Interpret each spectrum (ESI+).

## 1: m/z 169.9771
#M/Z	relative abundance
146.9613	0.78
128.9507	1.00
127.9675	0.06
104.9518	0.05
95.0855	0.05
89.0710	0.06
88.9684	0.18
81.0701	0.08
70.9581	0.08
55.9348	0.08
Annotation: Reads as inorganic or metal-containing ion. RT = 7.2 min

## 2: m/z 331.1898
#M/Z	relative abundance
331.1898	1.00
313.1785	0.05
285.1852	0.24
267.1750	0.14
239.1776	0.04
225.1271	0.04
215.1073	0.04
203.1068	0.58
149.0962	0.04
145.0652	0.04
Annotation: Likely 15-Hydroxy-7-oxodehydroabietic acid, CC(C)(O)c1ccc2c(c1)C(=O)CC1C(C)(C(=O)O)CCCC21C or a close isomer (C20H26O4, [M+H]+). Likely class: Prenol lipids. RT = 7.4 min.
Candidates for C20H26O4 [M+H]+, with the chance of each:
  15-Hydroxy-7-oxodehydroabietic acid, CC(C)(O)c1ccc2c(c1)C(=O)CC1C(C)(C(=O)O)CCCC21C: 21%
  C=C1C(=O)C23CCC4C(C)(C(=O)O)CCCC4(C)C2=CCC1(O)C3: 4%
  something else: 75%
Fragment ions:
  m/z 331.1898 C20H27O4+ precursor
  m/z 285.1852 C19H25O2+ (CH2O2 lost)
  m/z 267.1750 C19H23O+ (CH2O2 + H2O lost)
  m/z 225.1271 C16H17O+ (C4H10O3 lost)
  m/z 215.1073 C14H15O2+ (C6H12O2 lost)
  m/z 203.1068 C13H15O2+ (C7H12O2 lost)
  m/z 149.0962 C10H13O+ (C10H14O3 lost)
  m/z 145.0652 C10H9O+ (C10H18O3 lost)

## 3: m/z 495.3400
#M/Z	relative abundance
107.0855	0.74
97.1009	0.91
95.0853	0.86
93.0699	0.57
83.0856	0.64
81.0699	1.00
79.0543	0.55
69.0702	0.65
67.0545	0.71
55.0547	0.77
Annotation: Small ions: 107.0855 C8H11+, 97.1009 C7H13+, 95.0853 C7H11+, 93.0699 C7H9+, 83.0856 C6H11+, 81.0699 C6H9+, 79.0543 C6H7+, 69.0702 C5H9+, 67.0545 C5H7+, 55.0547 C4H7+. No confident formula. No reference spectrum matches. RT = 7.3 min

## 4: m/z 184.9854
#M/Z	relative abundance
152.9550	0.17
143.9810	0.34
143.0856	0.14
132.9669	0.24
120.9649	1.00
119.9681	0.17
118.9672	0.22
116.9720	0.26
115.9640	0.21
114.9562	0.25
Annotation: Reads as inorganic or metal-containing ion. RT = 7.1 min

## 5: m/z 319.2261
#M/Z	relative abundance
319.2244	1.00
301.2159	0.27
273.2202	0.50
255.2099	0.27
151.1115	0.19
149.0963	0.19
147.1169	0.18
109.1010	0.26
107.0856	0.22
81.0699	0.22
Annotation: Mass differences fit H2O to 301.2159, CH2O2 to 273.2202, CH2O2 + H2O to 255.2099. Small ions: 151.1115 C10H15O+, 149.0963 C10H13O+, 147.1169 C11H15+, 109.1010 C8H13+, 107.0856 C8H11+, 81.0699 C6H9+. No confident formula. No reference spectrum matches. RT = 7.3 min

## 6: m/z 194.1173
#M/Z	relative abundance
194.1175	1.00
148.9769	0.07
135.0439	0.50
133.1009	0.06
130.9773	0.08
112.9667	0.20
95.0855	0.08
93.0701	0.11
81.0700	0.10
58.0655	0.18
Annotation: Tentatively (3-carboxyphenyl)methyl-trimethylazanium, C[N+](C)(C)Cc1cccc(C(=O)O)c1 (C11H16NO2, [M]+). RT = 7.6 min.
Candidates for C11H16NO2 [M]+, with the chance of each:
  (3-carboxyphenyl)methyl-trimethylazanium, C[N+](C)(C)Cc1cccc(C(=O)O)c1: 65%
  (4-carboxyphenyl)methyl-trimethylazanium, C[N+](C)(C)Cc1ccc(C(=O)O)cc1: 5%
  something else: 30%
Fragment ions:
  m/z 194.1175 C11H16NO2+ precursor
  m/z 135.0439 C8H7O2+ (C3H9N lost)
  m/z 133.1009 C10H13+ (CH3NO2 lost)
  m/z 95.0855 C7H11+ (C4H5NO2 lost)
  m/z 93.0701 C7H9+ (C4H7NO2 lost)
  m/z 81.0700 C6H9+ (C5H7NO2 lost)
  m/z 58.0655 C3H8N+ (C8H8O2 lost)

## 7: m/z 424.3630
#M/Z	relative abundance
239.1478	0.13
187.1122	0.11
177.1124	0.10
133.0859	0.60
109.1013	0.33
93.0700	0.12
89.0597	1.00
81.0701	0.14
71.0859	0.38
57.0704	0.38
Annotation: [M+NH4]+ of C22H46O6; a weak lead is Laureth-5, CCCCCCCCCCCCOCCOCCOCCOCCOCCO or something close to it. Likely class: Organooxygen compounds. RT = 7.1 min.
Candidates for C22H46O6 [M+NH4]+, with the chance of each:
  Laureth-5, CCCCCCCCCCCCOCCOCCOCCOCCOCCO: 65%
  CCCCCC(C)CCCCCOCCOCCOCCOCCOCCO: 7%
  CCCCCCCCC(C)CCOCCOCCOCCOCCOCCO: 6%
  CCCCCCC(C)CCCCOCCOCCOCCOCCOCCO: 3%
  something else: 19%
Fragment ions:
  m/z 109.1013 C8H13+
  m/z 93.0700 C7H9+
  m/z 81.0701 C6H9+
  m/z 71.0859 C5H11+
  m/z 57.0704 C4H9+

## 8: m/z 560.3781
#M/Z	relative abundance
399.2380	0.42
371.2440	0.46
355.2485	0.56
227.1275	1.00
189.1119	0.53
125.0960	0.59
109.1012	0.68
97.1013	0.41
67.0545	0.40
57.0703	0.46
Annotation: Ion formula probably C29H54NO9+. RT = 7.3 min.
Fragment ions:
  m/z 399.2380 C21H35O7+ (C8H19NO2 lost)
  m/z 371.2440 C20H35O6+ (C9H19NO3 lost)
  m/z 355.2485 C20H35O5+
  m/z 227.1275 C12H19O4+
  m/z 189.1119 C9H17O4+
  m/z 125.0960 C8H13O+
  m/z 109.1012 C8H13+
  m/z 97.1013 C7H13+
  m/z 67.0545 C5H7+
  m/z 57.0703 C4H9+

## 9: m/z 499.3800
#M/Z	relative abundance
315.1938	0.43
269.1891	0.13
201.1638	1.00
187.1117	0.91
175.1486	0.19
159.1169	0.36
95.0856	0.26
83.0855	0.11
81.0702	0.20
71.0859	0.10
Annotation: Small ions: 159.1169 C12H15+, 95.0856 C7H11+, 83.0855 C6H11+, 81.0702 C6H9+, 71.0859 C5H11+. No confident formula. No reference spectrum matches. RT = 7.0 min

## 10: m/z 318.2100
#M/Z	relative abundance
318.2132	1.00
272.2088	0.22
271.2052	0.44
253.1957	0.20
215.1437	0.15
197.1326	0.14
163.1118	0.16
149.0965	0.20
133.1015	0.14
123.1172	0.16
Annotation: Small ions: 123.1172 C9H15+. No confident formula. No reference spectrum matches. RT = 7.6 min

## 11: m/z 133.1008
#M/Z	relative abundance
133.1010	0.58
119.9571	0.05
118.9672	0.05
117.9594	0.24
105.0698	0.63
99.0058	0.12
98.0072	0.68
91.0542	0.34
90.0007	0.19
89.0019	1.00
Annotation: Ion formula C10H13+; adduct and structure open. Some main peaks are unassigned, so the spectrum may be mixed. RT = 7.3 min

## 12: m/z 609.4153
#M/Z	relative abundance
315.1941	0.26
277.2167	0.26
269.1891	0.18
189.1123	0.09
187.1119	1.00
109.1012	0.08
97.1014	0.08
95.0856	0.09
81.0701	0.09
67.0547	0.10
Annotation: Small ions: 109.1012 C8H13+, 97.1014 C7H13+, 95.0856 C7H11+, 81.0701 C6H9+, 67.0547 C5H7+. Ranked ion formulas (unconfirmed): C38H57O6+, score 0.14. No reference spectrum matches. RT = 7.3 min

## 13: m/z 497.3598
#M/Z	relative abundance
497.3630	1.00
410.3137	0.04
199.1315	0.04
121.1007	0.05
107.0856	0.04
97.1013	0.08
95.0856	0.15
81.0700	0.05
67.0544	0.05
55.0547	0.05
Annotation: Ion formula probably C30H50NaO4+. RT = 7.6 min.
Fragment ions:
  m/z 497.3630 C30H50NaO4+ precursor
  m/z 121.1007 C9H13+
  m/z 107.0856 C8H11+
  m/z 97.1013 C7H13+
  m/z 95.0856 C7H11+
  m/z 81.0700 C6H9+
  m/z 67.0544 C5H7+
  m/z 55.0547 C4H7+

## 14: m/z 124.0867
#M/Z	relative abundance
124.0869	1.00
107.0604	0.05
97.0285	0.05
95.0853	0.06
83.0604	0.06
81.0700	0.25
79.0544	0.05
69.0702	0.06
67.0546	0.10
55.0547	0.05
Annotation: Likely formula C6H9N3 ([M+H]+, ion C6H10N3+). RT = 7.2 min

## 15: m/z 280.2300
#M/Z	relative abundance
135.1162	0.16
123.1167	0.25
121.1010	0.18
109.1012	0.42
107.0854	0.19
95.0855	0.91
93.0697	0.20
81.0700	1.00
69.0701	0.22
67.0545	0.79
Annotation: Small ions: 69.0701 C5H9+, 67.0545 C5H7+. No confident formula. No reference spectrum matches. RT = 7.4 min

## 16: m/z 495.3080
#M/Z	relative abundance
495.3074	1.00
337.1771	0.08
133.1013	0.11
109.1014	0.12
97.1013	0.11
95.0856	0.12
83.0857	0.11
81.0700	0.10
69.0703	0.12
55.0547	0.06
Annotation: Likely formula C24H47O8P ([M+H]+, ion C24H48O8P+). This scan alone may not settle the call. RT = 7.1 min.
Fragment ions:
  m/z 495.3074 C24H48O8P+ precursor
  m/z 337.1771 C15H30O6P+ (C9H18O2 lost)
  m/z 133.1013 C10H13+
  m/z 109.1014 C8H13+
  m/z 97.1013 C7H13+
  m/z 95.0856 C7H11+
  m/z 83.0857 C6H11+
  m/z 81.0700 C6H9+
  m/z 69.0703 C5H9+
  m/z 55.0547 C4H7+

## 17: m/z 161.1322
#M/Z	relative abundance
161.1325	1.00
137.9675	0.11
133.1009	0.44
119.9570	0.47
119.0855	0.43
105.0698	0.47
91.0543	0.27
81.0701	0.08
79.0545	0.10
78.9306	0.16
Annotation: Ion formula C12H17+; adduct and structure open. May be an in-source fragment. RT = 7.3 min.
Fragment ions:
  m/z 161.1325 C12H17+ precursor
  m/z 133.1009 C10H13+ (C2H4 lost)
  m/z 119.0855 C9H11+ (C3H6 lost)
  m/z 105.0698 C8H9+ (C4H8 lost)
  m/z 91.0543 C7H7+ (C5H10 lost)
  m/z 81.0701 C6H9+ (C6H8 lost)
  m/z 79.0545 C6H7+ (C6H10 lost)

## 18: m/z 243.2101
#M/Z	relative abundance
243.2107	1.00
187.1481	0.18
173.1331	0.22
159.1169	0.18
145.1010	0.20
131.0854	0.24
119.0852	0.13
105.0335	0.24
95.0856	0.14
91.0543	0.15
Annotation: Ion formula C18H27+; adduct and structure open. RT = 7.6 min.
Candidates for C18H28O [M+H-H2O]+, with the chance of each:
  CCC=CCC=CCC=CC=CC(O)CC=CCC (in silico): 4%
  CCC=CCC=CC=CC(O)CC=CCC=CCC (in silico): 3%
  CCC=CCC=CCC=CCC=CC=CC(O)CC (in silico): 3%
  something else: 90%
Fragment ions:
  m/z 243.2107 C18H27+ precursor
  m/z 187.1481 C14H19+ (C4H8 lost)
  m/z 173.1331 C13H17+ (C5H10 lost)
  m/z 159.1169 C12H15+ (C6H12 lost)
  m/z 145.1010 C11H13+ (C7H14 lost)
  m/z 131.0854 C10H11+ (C8H16 lost)
  m/z 119.0852 C9H11+ (C9H16 lost)
  m/z 95.0856 C7H11+ (C11H16 lost)
  m/z 91.0543 C7H7+ (C11H20 lost)

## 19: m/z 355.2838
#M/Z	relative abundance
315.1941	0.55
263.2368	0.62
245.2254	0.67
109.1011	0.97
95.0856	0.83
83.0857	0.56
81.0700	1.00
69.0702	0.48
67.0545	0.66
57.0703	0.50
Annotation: Likely formula C21H38O4 ([M+H]+, ion C21H39O4+). RT = 7.3 min.
Fragment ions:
  m/z 263.2368 C18H31O+ (C3H8O3 lost)
  m/z 245.2254 C18H29+ (C3H10O4 lost)
  m/z 109.1011 C8H13+
  m/z 95.0856 C7H11+
  m/z 83.0857 C6H11+
  m/z 81.0700 C6H9+
  m/z 69.0702 C5H9+
  m/z 67.0545 C5H7+
  m/z 57.0703 C4H9+

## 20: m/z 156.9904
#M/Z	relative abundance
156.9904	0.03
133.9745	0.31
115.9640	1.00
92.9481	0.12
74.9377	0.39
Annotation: Reads as inorganic or metal-containing ion. RT = 7.6 min

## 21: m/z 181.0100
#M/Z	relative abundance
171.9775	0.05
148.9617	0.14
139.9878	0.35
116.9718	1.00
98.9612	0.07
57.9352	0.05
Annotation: Reads as inorganic or metal-containing ion. RT = 7.2 min

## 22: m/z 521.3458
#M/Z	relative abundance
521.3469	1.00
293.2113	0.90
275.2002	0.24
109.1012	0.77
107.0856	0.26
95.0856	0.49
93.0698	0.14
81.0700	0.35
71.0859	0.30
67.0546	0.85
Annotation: Ranked ion formulas (unconfirmed): C30H49O7+, score 0.87. The first would be C30H48O7 as [M+H]+. Assuming C30H49O7+: assigned ions: 293.2113 C18H29O3+, 275.2002 C18H27O2+, 109.1012 C8H13+, 107.0856 C8H11+, 95.0856 C7H11+, 93.0698 C7H9+, 81.0700 C6H9+, 71.0859 C5H11+, 67.0546 C5H7+. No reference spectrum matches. RT = 7.1 min

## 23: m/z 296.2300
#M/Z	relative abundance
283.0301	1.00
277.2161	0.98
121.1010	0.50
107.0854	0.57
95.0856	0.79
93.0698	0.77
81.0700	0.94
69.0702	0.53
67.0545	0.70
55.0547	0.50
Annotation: Small ions: 95.0856 C7H11+, 93.0698 C7H9+, 81.0700 C6H9+, 69.0702 C5H9+, 67.0545 C5H7+, 55.0547 C4H7+. No confident formula. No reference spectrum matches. RT = 7.6 min

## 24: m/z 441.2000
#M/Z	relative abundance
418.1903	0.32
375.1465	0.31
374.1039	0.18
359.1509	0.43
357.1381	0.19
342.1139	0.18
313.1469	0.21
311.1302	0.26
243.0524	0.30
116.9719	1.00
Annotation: No confident formula. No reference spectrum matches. RT = 7.5 min

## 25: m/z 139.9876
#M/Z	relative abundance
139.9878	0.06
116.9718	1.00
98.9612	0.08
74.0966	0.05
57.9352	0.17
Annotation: Reads as inorganic or metal-containing ion. RT = 7.4 min

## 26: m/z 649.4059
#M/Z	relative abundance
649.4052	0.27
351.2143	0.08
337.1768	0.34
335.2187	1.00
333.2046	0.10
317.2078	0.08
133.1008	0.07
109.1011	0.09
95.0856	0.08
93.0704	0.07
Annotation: Small ions: 133.1008 C10H13+, 109.1011 C8H13+, 95.0856 C7H11+, 93.0704 C7H9+. Ranked ion formulas (unconfirmed): C38H58NaO7+, score 0.19. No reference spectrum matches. RT = 7.4 min

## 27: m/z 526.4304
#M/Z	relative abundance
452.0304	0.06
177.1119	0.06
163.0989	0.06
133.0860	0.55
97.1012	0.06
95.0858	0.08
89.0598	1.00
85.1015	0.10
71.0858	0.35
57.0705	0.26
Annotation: [M+NH4]+ of C27H56O8; a weak lead is CCCCCCCCCCCCCOCCOCCOCCOCCOCCOCCOCCO or something close to it. Likely class: Organooxygen compounds. RT = 7.5 min.
Candidates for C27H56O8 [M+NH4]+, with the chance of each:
  CCCCCCCCCCCCCOCCOCCOCCOCCOCCOCCOCCO: 67%
  CC(C)CCCCCCCCCCOCCOCCOCCOCCOCCOCCOCCO: 4%
  something else: 29%
Fragment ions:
  m/z 97.1012 C7H13+
  m/z 95.0858 C7H11+
  m/z 85.1015 C6H13+
  m/z 71.0858 C5H11+
  m/z 57.0705 C4H9+

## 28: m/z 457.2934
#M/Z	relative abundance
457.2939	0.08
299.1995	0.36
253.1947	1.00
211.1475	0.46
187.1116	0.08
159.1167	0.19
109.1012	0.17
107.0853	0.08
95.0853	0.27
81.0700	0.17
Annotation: Ion formula probably C28H41O5+. RT = 7.4 min.
Fragment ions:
  m/z 457.2939 C28H41O5+ precursor
  m/z 299.1995 C20H27O2+ (C8H14O3 lost)
  m/z 253.1947 C19H25+
  m/z 211.1475 C16H19+
  m/z 187.1116 C13H15O+
  m/z 159.1167 C12H15+
  m/z 109.1012 C8H13+
  m/z 107.0853 C8H11+
  m/z 95.0853 C7H11+
  m/z 81.0700 C6H9+

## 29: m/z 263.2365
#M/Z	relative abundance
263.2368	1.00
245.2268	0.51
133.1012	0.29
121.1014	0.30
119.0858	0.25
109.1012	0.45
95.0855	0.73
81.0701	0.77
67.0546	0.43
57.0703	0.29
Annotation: Ion formula C18H31O+; adduct and structure open. Likely class: Fatty Acyls. RT = 7.2 min.
Fragment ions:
  m/z 263.2368 C18H31O+ precursor
  m/z 245.2268 C18H29+ (H2O lost)
  m/z 133.1012 C10H13+ (C8H18O lost)
  m/z 121.1014 C9H13+ (C9H18O lost)
  m/z 119.0858 C9H11+ (C9H20O lost)
  m/z 109.1012 C8H13+ (C10H18O lost)
  m/z 95.0855 C7H11+ (C11H20O lost)
  m/z 81.0701 C6H9+ (C12H22O lost)
  m/z 67.0546 C5H7+ (C13H24O lost)
  m/z 57.0703 C4H9+

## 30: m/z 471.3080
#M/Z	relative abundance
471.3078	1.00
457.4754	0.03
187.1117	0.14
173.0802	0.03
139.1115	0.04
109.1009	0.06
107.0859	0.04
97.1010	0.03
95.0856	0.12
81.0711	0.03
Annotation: Small ions: 139.1115 C9H15O+, 109.1009 C8H13+, 107.0859 C8H11+, 97.1010 C7H13+, 95.0856 C7H11+. Ranked ion formulas (unconfirmed): C29H43O5+, score 0.25. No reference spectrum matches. RT = 7.4 min

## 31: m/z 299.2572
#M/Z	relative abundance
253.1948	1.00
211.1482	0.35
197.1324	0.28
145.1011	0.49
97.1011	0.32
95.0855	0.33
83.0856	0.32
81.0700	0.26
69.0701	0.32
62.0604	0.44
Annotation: Ion formula C18H35O3+; adduct and structure open. RT = 7.3 min.
Fragment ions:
  m/z 145.1011 C11H13+ (C7H22O3 lost)
  m/z 97.1011 C7H13+
  m/z 95.0855 C7H11+
  m/z 83.0856 C6H11+
  m/z 81.0700 C6H9+
  m/z 69.0701 C5H9+

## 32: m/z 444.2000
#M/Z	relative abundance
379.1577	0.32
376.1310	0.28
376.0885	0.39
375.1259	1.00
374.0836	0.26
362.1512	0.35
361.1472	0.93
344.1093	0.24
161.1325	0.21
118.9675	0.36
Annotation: Small ions: 161.1325 C12H17+. No confident formula. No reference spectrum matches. RT = 7.5 min

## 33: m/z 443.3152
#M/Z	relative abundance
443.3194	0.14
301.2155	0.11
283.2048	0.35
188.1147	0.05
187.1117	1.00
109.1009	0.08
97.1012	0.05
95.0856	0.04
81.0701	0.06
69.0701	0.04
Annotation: Ion formula probably C28H43O4+. RT = 7.2 min.
Fragment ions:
  m/z 443.3194 C28H43O4+ precursor
  m/z 301.2155 C20H29O2+ (C8H14O2 lost)
  m/z 283.2048 C20H27O+ (C8H16O3 lost)
  m/z 187.1117 C13H15O+
  m/z 109.1009 C8H13+
  m/z 97.1012 C7H13+
  m/z 95.0856 C7H11+
  m/z 81.0701 C6H9+
  m/z 69.0701 C5H9+

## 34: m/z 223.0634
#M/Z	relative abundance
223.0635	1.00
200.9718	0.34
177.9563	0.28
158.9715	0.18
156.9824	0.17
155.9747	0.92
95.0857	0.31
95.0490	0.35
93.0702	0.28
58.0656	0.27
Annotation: Reads as inorganic or metal-containing ion. This scan alone may not settle the call. RT = 7.6 min

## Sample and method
Acquired on: Q Exactive
Preparation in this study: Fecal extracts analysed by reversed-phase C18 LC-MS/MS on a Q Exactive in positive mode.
Run type: medium control
Dataset: ONR Primary - Rat - fecal
Tags: ONR, Stool, metabolomics, sleep, GNPS
